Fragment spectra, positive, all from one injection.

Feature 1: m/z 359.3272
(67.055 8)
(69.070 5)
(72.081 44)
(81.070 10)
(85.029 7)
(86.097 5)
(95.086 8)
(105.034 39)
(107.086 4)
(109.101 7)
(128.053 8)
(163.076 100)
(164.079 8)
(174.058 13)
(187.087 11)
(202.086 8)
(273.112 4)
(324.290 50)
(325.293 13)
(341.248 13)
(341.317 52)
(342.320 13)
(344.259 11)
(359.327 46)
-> Ion C20H43N2O3+, likely [M+H]+ of C20H42N2O3; structure open. Estimated probability 0.85. Retention 3.9 min.
Peaks: 359.327 = C20H43N2O3+ precursor | 341.317 = C20H41N2O2+ | 324.290 = C20H38NO2+ | 109.101 = C8H13+ | 107.086 = C8H11+ | 105.034 = C7H5O+ | 95.086 = C7H11+ | 86.097 = C5H12N+ | 85.029 = C4H5O2+ | 81.070 = C6H9+ | 72.081 = C4H10N+ | 69.070 = C5H9+ | 67.055 = C5H7+
Structure candidates for C20H42N2O3 [M+H]+, most likely first: 0.06 NCCCCNC(=O)CCCCCCCCC(O)CCCCCCO (in silico) | 0.05 NCCCCNC(=O)CCCCCCCC(O)CCCCCCCO (in silico) | 0.89 other

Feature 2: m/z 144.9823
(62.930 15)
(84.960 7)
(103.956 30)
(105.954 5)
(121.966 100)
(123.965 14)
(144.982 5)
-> Reads as inorganic or metal-containing ion. Estimated probability 0.80. Retention 3.9 min.

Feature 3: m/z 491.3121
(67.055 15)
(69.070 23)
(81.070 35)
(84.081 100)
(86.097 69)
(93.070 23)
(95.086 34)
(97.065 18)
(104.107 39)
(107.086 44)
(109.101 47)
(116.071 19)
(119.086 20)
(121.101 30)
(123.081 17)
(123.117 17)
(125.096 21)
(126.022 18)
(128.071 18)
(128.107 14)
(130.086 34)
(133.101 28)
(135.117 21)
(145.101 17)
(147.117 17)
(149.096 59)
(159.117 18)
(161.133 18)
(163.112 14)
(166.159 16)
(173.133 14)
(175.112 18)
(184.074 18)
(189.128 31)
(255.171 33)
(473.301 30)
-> Ion formula probably C27H43N2O6+. This scan alone may not settle the call. Estimated probability 0.76. Retention 3.9 min.
Peaks: 473.301 = C27H41N2O5+ | 255.171 = C13H23N2O3+ | 189.128 = C13H17O+ | 184.074 = C9H12O4+• | 175.112 = C12H15O+ | 173.133 = C13H17+ | 166.159 = C11H20N+ | 163.112 = C11H15O+ | 161.133 = C12H17+ | 159.117 = C12H15+ | 149.096 = C10H13O+ | 147.117 = C11H15+ | 145.101 = C11H13+ | 135.117 = C10H15+ | 133.101 = C10H13+ | 130.086 = C6H12NO2+ | 128.107 = C7H14NO+ | 128.071 = C6H10NO2+ | 125.096 = C8H13O+ | 123.117 = C9H15+ | 123.081 = C8H11O+ | 121.101 = C9H13+ | 119.086 = C9H11+ | 116.071 = C5H10NO2+ | 109.101 = C8H13+ | 107.086 = C8H11+ | 104.107 = C5H14NO+ | 97.065 = C6H9O+ | 95.086 = C7H11+ | 93.070 = C7H9+ | 86.097 = C5H12N+ | 84.081 = C5H10N+ | 81.070 = C6H9+ | 69.070 = C5H9+ | 67.055 = C5H7+

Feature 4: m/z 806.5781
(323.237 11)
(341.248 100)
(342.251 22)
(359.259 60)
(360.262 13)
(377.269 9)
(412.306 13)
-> Likely Norcholic acid, CC(CC(=O)O)C1CCC2C3C(O)CC4CC(O)CCC4(C)C3CC(O)C12C or a close isomer (C23H38O5, [2M+NH4]+). Likely class: Steroids and steroid derivatives. Another ion of the same compound would help confirm this. Estimated probability 0.85. Retention 3.8 min.
Peaks: 412.306 = C23H42NO5+ | 377.269 = C23H37O4+ | 359.259 = C23H35O3+ | 341.248 = C23H33O2+ | 323.237 = C23H31O+

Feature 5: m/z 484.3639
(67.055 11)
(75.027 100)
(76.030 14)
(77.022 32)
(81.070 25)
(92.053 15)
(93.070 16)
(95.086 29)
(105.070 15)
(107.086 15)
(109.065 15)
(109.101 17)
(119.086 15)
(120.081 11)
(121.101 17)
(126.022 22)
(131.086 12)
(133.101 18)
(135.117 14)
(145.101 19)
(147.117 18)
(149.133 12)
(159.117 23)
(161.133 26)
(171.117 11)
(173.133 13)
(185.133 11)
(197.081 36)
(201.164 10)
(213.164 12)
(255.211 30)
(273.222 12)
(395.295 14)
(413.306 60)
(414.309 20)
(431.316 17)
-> Composition C27H50NO6+; not identified further. Likely class: Steroids and steroid derivatives. Estimated probability 1.00. Retention 3.9 min.
Peaks: 431.316 = C27H43O4+ | 413.306 = C27H41O3+ | 395.295 = C27H39O2+ | 255.211 = C19H27+ | 213.164 = C16H21+ | 201.164 = C15H21+ | 197.081 = C10H13O4+ | 185.133 = C14H17+ | 173.133 = C13H17+ | 171.117 = C13H15+ | 161.133 = C12H17+ | 159.117 = C12H15+ | 149.133 = C11H17+ | 147.117 = C11H15+ | 145.101 = C11H13+ | 135.117 = C10H15+ | 133.101 = C10H13+ | 131.086 = C10H11+ | 121.101 = C9H13+ | 119.086 = C9H11+ | 109.101 = C8H13+ | 109.065 = C7H9O+ | 107.086 = C8H11+ | 105.070 = C8H9+ | 95.086 = C7H11+ | 93.070 = C7H9+ | 81.070 = C6H9+ | 67.055 = C5H7+

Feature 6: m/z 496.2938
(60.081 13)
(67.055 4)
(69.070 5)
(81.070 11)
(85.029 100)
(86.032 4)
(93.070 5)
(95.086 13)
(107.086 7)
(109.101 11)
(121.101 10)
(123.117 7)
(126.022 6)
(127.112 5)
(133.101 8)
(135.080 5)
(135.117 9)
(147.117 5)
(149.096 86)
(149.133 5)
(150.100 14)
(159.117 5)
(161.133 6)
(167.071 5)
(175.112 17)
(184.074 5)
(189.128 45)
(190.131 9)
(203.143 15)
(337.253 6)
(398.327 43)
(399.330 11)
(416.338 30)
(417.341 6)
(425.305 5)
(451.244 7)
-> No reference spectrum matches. Tentative formulas, best first: C23H46NO8S+, score 0.68. Assuming C23H46NO8S+: peaks explained: 416.338 C23H46NO5+, 398.327 C23H44NO4+, 203.143 C14H19O+, 189.128 C13H17O+, 175.112 C12H15O+, 167.071 C9H11O3+, 161.133 C12H17+, 159.117 C12H15+, 149.133 C11H17+, 149.096 C10H13O+, 147.117 C11H15+, 135.117 C10H15+, 135.080 C9H11O+, 133.101 C10H13+, 127.112 C8H15O+, 123.117 C9H15+, 121.101 C9H13+, 109.101 C8H13+, 107.086 C8H11+, 95.086 C7H11+, 93.070 C7H9+, 85.029 C4H5O2+, 81.070 C6H9+, 69.070 C5H9+, 67.055 C5H7+. Retention 3.9 min.

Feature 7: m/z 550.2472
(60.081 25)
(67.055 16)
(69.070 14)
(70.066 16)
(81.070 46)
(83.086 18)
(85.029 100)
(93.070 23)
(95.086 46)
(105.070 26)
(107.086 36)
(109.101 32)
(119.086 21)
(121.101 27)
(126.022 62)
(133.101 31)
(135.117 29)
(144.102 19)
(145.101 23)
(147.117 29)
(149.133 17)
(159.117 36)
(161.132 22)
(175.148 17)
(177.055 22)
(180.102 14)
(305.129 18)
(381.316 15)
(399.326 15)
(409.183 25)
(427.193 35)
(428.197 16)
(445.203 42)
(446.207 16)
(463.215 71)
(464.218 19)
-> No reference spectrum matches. Formula: undetermined. By mass alone: 161.132 C12H17+, 159.117 C12H15+, 149.133 C11H17+, 147.117 C11H15+, 145.101 C11H13+, 144.102 C7H14NO2+, 135.117 C10H15+, 133.101 C10H13+, 121.101 C9H13+, 119.086 C9H11+, 109.101 C8H13+, 107.086 C8H11+, 105.070 C8H9+, 95.086 C7H11+, 93.070 C7H9+, 85.029 C4H5O2+, 83.086 C6H11+, 81.070 C6H9+, 70.066 C4H8N+, 69.070 C5H9+, 67.055 C5H7+, 60.081 C3H10N+. Commonly read as 85.029 (the acylcarnitine marker), 70.066 (proline immonium), though other structures fit. Retention 3.8 min.

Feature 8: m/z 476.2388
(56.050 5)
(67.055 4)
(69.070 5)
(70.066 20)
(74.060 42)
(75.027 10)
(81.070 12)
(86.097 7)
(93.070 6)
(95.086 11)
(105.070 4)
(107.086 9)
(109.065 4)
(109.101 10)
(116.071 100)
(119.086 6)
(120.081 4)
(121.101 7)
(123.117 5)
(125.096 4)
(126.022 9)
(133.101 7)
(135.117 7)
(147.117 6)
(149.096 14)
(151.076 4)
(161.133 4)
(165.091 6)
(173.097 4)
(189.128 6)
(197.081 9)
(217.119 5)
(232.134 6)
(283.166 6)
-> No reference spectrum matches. Tentative formulas, best first: C26H39NO3PS+, score 0.09. By mass alone: 149.096 C10H13O+, 147.117 C11H15+, 135.117 C10H15+, 133.101 C10H13+, 121.101 C9H13+, 119.086 C9H11+, 116.071 C5H10NO2+, 109.101 C8H13+, 107.086 C8H11+, 95.086 C7H11+, 93.070 C7H9+, 86.097 C5H12N+, 81.070 C6H9+, 74.060 C3H8NO+, 70.066 C4H8N+, 69.070 C5H9+, 56.050 C3H6N+. Commonly read as 70.066 (proline immonium), though other structures fit. Retention 3.8 min.

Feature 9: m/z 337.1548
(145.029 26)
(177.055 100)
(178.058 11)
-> [M+H]+ of C20H20N2O3, probably COc1cc(C=CC(=O)NCCc2c[nH]c3ccccc23)ccc1O. Estimated probability 0.76. Retention 3.8 min.
Peaks: 177.055 = C10H9O3+ feruloyl acylium | 145.029 = C9H5O2+
Structure candidates for C20H20N2O3 [M+H]+, most likely first: 0.76 COc1cc(C=CC(=O)NCCc2c[nH]c3ccccc23)ccc1O | 0.24 other

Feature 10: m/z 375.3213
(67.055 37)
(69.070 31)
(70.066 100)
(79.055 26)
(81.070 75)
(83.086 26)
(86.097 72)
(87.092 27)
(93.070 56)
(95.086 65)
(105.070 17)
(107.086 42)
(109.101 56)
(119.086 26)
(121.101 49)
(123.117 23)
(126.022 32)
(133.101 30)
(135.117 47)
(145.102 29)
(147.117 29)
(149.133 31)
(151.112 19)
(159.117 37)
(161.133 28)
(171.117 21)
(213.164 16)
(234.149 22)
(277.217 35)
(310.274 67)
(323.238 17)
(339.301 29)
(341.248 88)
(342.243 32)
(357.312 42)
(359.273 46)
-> Ion formula probably C20H43N2O4+. This scan alone may not settle the call. Estimated probability 0.71. Retention 3.8 min.
Peaks: 357.312 = C20H41N2O3+ | 339.301 = C20H39N2O2+ | 310.274 = C19H36NO2+ | 171.117 = C13H15+ | 161.133 = C12H17+ | 159.117 = C12H15+ | 151.112 = C10H15O+ | 149.133 = C11H17+ | 147.117 = C11H15+ | 145.102 = C11H13+ | 135.117 = C10H15+ | 133.101 = C10H13+ | 123.117 = C9H15+ | 121.101 = C9H13+ | 119.086 = C9H11+ | 109.101 = C8H13+ | 107.086 = C8H11+ | 105.070 = C8H9+ | 95.086 = C7H11+ | 93.070 = C7H9+ | 87.092 = C4H11N2+ | 86.097 = C5H12N+ | 83.086 = C6H11+ | 81.070 = C6H9+ | 79.055 = C6H7+ | 70.066 = C4H8N+ | 69.070 = C5H9+ | 67.055 = C5H7+

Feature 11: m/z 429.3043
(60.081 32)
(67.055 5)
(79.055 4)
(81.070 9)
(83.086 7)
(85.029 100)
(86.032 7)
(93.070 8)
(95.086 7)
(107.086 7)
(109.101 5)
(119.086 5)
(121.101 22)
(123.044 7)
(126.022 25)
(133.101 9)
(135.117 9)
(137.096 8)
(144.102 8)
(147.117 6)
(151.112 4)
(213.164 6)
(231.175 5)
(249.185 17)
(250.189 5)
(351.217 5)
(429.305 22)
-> A weak lead: CAR 16:2;O2, C23H41NO6, [M+H]+. The selected precursor is its M+1 isotope peak. Estimated probability 0.79. Retention 3.9 min.

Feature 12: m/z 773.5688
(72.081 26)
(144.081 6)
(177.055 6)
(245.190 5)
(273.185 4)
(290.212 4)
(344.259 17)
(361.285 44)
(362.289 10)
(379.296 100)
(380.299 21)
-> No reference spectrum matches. Formula: undetermined. By mass alone: 144.081 C10H10N+, 72.081 C4H10N+. Retention 3.8 min.

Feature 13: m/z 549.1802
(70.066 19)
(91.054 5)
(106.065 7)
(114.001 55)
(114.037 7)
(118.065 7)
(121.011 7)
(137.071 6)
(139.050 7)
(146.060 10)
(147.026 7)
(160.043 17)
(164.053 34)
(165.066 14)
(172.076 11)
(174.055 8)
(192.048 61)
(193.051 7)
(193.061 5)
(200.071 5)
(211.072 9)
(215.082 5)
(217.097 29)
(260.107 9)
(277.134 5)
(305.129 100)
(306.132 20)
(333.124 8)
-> Ion formula probably C28H29N4O6S+. Likely class: Peptidomimetics. Estimated probability 0.70. Retention 3.8 min.
Peaks: 217.097 = C12H13N2O2+ | 211.072 = C9H11N2O4+ | 193.061 = C9H9N2O3+ | 192.048 = C10H10NOS+ | 174.055 = C10H8NO2+ | 172.076 = C11H10NO+ | 165.066 = C8H9N2O2+ | 164.053 = C9H10NS+ | 160.043 = C6H10NO2S+ | 147.026 = C9H7S+ | 146.060 = C9H8NO+ | 139.050 = C6H7N2O2+ | 137.071 = C7H9N2O+ | 121.011 = C7H5S+ | 118.065 = C8H8N+ | 114.037 = C5H8NS+ | 114.001 = C4H4NOS+ | 106.065 = C7H8N+ | 91.054 = C7H7+ | 70.066 = C4H8N+

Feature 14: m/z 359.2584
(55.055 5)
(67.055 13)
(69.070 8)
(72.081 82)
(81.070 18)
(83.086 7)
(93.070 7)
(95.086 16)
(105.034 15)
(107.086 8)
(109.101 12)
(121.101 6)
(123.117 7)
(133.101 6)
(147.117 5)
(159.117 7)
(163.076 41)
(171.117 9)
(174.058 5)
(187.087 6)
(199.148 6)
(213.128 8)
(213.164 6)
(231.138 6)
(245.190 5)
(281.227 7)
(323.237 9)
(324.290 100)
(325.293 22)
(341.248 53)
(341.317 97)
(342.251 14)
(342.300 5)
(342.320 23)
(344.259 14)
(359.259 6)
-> Composition C23H35O3+; not identified further. Some main peaks are unassigned, so the spectrum may be mixed. Retention 3.8 min.

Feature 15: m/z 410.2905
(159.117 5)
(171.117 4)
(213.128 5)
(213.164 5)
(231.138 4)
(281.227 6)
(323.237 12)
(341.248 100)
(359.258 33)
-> Ion formula probably C23H40NO5+. Retention 3.8 min.

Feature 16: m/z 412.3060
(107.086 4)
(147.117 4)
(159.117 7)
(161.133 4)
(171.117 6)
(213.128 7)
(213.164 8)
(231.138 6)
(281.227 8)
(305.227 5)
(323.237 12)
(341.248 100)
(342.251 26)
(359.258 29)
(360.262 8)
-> Tentatively Norcholic acid, CC(CC(=O)O)C1CCC2C3C(O)CC4CC(O)CCC4(C)C3CC(O)C12C (C23H38O5, [M+NH4]+). Likely class: Steroids and steroid derivatives. Estimated probability 0.53. Retention 3.8 min.
Peaks: 359.258 = C23H35O3+ | 341.248 = C23H33O2+ | 323.237 = C23H31O+ | 281.227 = C21H29+ | 213.164 = C16H21+ | 213.128 = C15H17O+ | 171.117 = C13H15+ | 161.133 = C12H17+ | 159.117 = C12H15+ | 147.117 = C11H15+ | 107.086 = C8H11+
Structure candidates for C23H38O5 [M+NH4]+, most likely first: 0.53 Norcholic acid, CC(CC(=O)O)C1CCC2C3C(O)CC4CC(O)CCC4(C)C3CC(O)C12C | 0.08 CC(CCC(=O)O)C1CCC2C1C(O)CC1C2C(O)CC2CC(O)CCC21C | 0.05 CC(CCC(=O)O)C1CCC2C3C(O)CC4CC(O)CCC4C3CC(O)C12C | 0.04 Noravicholic acid, CC(CC(=O)O)C1C(O)CC2C3C(O)CC4CC(O)CCC4(C)C3CCC21C | 0.04 CC(CCC(=O)O)C1C(O)CC2C1CCC1C2C(O)CC2CC(O)CCC21C | 0.26 other

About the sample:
Species: Mus musculus
MS platform: Q Exactive
Sample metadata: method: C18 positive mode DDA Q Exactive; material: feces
Dataset: Maternal Infant Mouse Antibiotics
